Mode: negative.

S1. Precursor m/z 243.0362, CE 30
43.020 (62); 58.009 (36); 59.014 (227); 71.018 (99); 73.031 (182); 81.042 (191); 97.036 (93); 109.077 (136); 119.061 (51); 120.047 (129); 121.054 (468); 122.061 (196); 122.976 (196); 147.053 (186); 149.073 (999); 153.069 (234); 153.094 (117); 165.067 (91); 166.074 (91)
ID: Formula candidates: C10H12ClN2OS- (44% of fragment height). The spectrum may be mixed. Retention 5.8 min.

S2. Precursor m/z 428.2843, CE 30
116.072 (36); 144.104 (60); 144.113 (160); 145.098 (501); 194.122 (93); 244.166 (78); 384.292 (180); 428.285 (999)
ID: Low-mass fragments fit 145.098 C6H13N2O2-, 144.104 C7H14NO2-, 116.072 C5H10NO2-. Retention 5.8 min.

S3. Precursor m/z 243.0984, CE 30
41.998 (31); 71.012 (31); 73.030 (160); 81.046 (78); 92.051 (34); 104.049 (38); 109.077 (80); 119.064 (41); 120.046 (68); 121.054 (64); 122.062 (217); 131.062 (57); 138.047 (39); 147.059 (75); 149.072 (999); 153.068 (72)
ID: Assigned ions: 149.072 C8H9N2O-, 131.062 C8H7N2-, 120.046 C7H6NO-, 109.077 C6H9N2-, 81.046 C4H5N2-, 73.030 C3H5O2-. Best ion formula, uncertain: C10H15N2O5-. Retention 5.8 min.

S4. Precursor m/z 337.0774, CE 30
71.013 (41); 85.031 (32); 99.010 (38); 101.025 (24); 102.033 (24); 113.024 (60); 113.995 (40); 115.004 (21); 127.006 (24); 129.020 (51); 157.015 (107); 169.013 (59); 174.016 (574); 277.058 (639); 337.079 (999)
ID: The ion is C12H17O11-. Likely class: Fatty Acyls. Retention 5.8 min.

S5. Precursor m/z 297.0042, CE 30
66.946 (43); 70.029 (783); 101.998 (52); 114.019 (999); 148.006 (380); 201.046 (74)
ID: Best ion formula, uncertain: C8H11N2O6S2-. What was isolated is the M+2 isotope of that ion. Retention 5.8 min.

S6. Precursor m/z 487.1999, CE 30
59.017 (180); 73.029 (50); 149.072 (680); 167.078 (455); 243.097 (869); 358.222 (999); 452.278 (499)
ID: The ion at 243.097 would be the monomer if this is a proton-bound dimer. Formula candidates: C25H29F2N4O2S- (85% of fragment height). Retention 5.8 min.

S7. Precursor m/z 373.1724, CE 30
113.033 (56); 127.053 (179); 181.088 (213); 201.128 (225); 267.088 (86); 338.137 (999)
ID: Best ion formula, uncertain: C15H25N4O7-. Retention 5.8 min.
Candidates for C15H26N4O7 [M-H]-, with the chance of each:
- CCC(C)C(NC(=O)C(C)NC(=O)CNC(=O)C(N)CC(=O)O)C(=O)O (in silico) (0.05)
- Asp-Ile-Gln, CCC(C)C(NC(=O)C(N)CC(=O)O)C(=O)NC(CCC(N)=O)C(=O)O (0.04)
- Asn-Glu-Ile, CCC(C)C(NC(=O)C(CCC(=O)O)NC(=O)C(N)CC(N)=O)C(=O)O (0.04)
- something else (0.87)

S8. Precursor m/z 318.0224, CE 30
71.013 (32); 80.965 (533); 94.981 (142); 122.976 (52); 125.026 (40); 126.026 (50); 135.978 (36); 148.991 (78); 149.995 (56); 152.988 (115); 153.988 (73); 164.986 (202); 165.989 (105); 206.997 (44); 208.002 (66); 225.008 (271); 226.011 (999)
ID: Formula candidates: C10H12N3O5S2- (81% of fragment height). The first would be C10H13N3O5S2 as [M-H]-. If C10H12N3O5S2-: fragments: 226.011 C8H8N3OS2-, 80.965 HO3S-. Retention 5.8 min.

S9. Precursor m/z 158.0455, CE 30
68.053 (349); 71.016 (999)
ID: Best ion formula, uncertain: C6H8NO4-. This scan alone may not settle the call. Some main peaks are unassigned, so the spectrum may be mixed. Retention 5.8 min.

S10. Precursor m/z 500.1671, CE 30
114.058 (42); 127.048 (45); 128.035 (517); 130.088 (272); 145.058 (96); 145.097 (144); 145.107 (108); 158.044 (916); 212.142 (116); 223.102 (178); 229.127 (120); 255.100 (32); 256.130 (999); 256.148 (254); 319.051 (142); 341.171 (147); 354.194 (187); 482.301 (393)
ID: Low-mass fragments fit 128.035 C5H6NO3-. The spectrum may be mixed. Retention 5.8 min.

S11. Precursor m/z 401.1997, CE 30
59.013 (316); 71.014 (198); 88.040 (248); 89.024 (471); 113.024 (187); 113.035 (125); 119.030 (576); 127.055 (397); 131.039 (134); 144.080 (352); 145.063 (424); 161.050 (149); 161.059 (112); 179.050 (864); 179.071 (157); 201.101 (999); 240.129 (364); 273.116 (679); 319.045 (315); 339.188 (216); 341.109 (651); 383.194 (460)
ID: Low-mass fragments fit 127.055 C10H7-, 89.024 C3H5O3-, 59.013 C2H3O2-. Retention 5.9 min.

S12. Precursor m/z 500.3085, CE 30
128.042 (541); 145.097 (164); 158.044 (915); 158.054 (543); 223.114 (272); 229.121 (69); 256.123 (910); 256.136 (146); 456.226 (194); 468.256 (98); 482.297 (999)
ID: Mass differences fit H2O to 482.297. Low-mass fragments fit 145.097 C6H13N2O2-. Retention 5.9 min.

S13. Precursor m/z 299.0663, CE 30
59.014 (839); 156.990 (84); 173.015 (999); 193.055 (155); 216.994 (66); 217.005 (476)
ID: [M+Na-2H]- of C10H18N2O5S; best candidate, uncertain: gamma-Glutamylmethionine, CSCCC(NC(=O)CCC(N)C(=O)O)C(=O)O. Another ion of the same compound would help confirm this. The spectrum may be mixed. Retention 5.9 min.

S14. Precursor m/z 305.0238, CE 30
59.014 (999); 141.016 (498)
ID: Likely salt cluster ion: C8H12O8Na3-. Retention 5.9 min.

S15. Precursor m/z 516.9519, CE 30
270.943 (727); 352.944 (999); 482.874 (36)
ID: Likely inorganic or metal-containing ion. Retention 5.9 min.

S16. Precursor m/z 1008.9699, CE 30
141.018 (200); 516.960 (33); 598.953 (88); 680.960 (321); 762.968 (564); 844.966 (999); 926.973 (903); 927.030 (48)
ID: Likely salt cluster ion: C22H36O26PNa8K2-. Retention 6.0 min.

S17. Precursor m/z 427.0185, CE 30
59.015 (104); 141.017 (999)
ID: Likely salt cluster ion: C10H16O11Na5-. Retention 6.0 min.

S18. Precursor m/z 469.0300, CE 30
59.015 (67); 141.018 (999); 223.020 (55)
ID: Likely salt cluster ion: C12H18O12Na5-. Retention 6.0 min.

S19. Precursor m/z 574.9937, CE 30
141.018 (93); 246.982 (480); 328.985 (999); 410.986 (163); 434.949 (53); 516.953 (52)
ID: Likely inorganic or metal-containing ion. Retention 6.0 min.

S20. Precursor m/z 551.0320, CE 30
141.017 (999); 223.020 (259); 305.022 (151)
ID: Likely salt cluster ion: C14H21O14Na6-. Retention 6.0 min.

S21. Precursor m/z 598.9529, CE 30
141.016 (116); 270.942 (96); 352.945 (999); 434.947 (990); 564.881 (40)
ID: Likely inorganic or metal-containing ion. Retention 6.0 min.

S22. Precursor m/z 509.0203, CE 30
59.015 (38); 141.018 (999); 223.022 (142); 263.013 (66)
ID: Likely salt cluster ion: C12H19O13Na6-. Retention 6.0 min.

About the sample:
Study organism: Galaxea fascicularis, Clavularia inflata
Mass spectrometer: ABI Sciex 6600 TripleTOF
Preparation in this study: Frozen holobiont ground, extracted with methanol/acetonitrile/water (2:2:1), dried, reconstituted in acetonitrile/water; HILIC (BEH Amide) LC-MS/MS on TripleTOF 6600, IDA, positive and negative modes.
Study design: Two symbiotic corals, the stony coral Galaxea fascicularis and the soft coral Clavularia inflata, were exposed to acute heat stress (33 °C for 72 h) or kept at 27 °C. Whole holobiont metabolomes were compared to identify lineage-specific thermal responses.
Sample metadata: method: HILIC, negative mode; time: 72 h; treatment: control (27 °C); material: whole coral holobiont
Title: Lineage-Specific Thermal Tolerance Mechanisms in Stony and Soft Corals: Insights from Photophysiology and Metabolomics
